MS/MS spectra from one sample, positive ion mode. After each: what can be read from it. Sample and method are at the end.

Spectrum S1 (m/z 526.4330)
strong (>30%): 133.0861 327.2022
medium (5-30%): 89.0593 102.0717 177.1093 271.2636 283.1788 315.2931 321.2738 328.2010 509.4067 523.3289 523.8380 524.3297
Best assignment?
Neutral losses: NH3 to 509.4067. Small ions: 89.0593 C4H9O2+. Often a marker: 89.0593 (polyethylene glycol unit); isomers are possible. Formula: undetermined. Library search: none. Retention time: 389 s.

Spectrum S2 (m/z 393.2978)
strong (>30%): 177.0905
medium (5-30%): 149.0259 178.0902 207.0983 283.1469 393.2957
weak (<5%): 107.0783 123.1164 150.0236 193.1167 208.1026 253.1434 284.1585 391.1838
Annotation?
Formula candidates: C19H41N2O6+ (60% of fragment height). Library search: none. Retention time: 483 s.

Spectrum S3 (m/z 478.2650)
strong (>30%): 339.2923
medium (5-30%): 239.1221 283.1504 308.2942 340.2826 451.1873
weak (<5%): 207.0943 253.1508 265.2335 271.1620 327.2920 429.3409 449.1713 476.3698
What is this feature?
Formula candidates: C26H40NO5S+ (72% of fragment height). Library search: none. Retention time: 324 s.

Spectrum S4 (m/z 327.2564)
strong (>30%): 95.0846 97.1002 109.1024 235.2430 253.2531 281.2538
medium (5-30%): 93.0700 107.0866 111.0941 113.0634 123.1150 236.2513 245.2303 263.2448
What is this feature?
C19H35O4+; most likely C19H34O4 as [M+H]+. No structure assigned. Confidence 0.78. Retention time: 387 s.
Annotated peaks: 93.0700 C7H9+; 95.0846 C7H11+; 97.1002 C7H13+; 107.0866 C8H11+; 109.1024 C8H13+; 235.2430 C17H31+ loss of C2H4O4; 253.2531 C17H33O+ loss of C2H2O3

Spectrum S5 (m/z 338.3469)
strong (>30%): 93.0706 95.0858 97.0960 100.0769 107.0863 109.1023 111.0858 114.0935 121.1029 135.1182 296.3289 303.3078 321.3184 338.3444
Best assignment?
Tentatively the lipid FA 22:1 amide (C22H43NO, [M+H]+). Confidence 0.56. Retention time: 485 s.
Annotated peaks: 93.0706 C7H9+; 95.0858 C7H11+; 100.0769 C5H10NO+; 107.0863 C8H11+; 109.1023 C8H13+; 121.1029 C9H13+; 135.1182 C10H15+; 296.3289 C20H42N+ loss of C2H2O; 303.3078 C22H39+ loss of H2O + NH3; 321.3184 C22H41O+ loss of NH3; 338.3444 C22H44NO+ precursor

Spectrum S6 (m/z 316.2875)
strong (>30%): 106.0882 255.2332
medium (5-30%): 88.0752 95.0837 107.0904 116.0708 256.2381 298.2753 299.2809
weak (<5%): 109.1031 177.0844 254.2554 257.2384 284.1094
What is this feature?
Likely N,N-bis(2-hydroxyethyl)tetradecanamide, CCCCCCCCCCCCCC(=O)N(CCO)CCO or a close isomer (C18H37NO3, [M+H]+). Confidence 0.73. Retention time: 323 s.
Chance of each structure for C18H37NO3 [M+H]+: N,N-bis(2-hydroxyethyl)tetradecanamide, CCCCCCCCCCCCCC(=O)N(CCO)CCO (0.73); other (0.27)
Annotated peaks: 88.0752 C4H10NO+; 106.0882 C4H12NO2+; 116.0708 C5H10NO2+; 255.2332 C16H31O2+ loss of C2H7NO; 298.2753 C18H36NO2+ loss of H2O

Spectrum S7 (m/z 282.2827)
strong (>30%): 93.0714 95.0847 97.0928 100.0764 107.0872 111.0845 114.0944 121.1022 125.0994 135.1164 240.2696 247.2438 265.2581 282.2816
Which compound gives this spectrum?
Tentative composition C18H36NO+. A better scan would help confirm this. Confidence 0.76. Retention time: 409 s.
Annotated peaks: 93.0714 C7H9+ loss of C11H27NO; 95.0847 C7H11+ loss of C11H25NO; 100.0764 C5H10NO+ loss of C13H26; 107.0872 C8H11+ loss of C10H25NO; 121.1022 C9H13+ loss of C9H23NO; 135.1164 C10H15+ loss of C8H21NO; 240.2696 C16H34N+ loss of C2H2O; 247.2438 C18H31+ loss of H2O + NH3; 282.2816 C18H36NO+ precursor

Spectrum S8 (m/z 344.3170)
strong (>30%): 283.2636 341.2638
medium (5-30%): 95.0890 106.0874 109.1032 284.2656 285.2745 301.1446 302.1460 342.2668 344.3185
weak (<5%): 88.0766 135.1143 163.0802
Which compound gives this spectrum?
C20H42NO3+; most likely C20H41NO3 as [M+H]+. No structure assigned. Confidence 0.80. Retention time: 345 s.
Chance of each structure for C20H41NO3 [M+H]+: N,N-bis(2-hydroxyethyl)hexadecanamide, CCCCCCCCCCCCCCCC(=O)N(CCO)CCO (0.39); other (0.61)
Annotated peaks: 88.0766 C4H10NO+; 106.0874 C4H12NO2+; 283.2636 C18H35O2+ loss of C2H7NO; 344.3185 C20H42NO3+ precursor

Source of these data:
Organism listed for the study: Actinomyces
Acquired on: micrOTOF-Q II
Sample: treatment: co-culture of two strains
Study: Marine Actinos including LomC and Lym standards
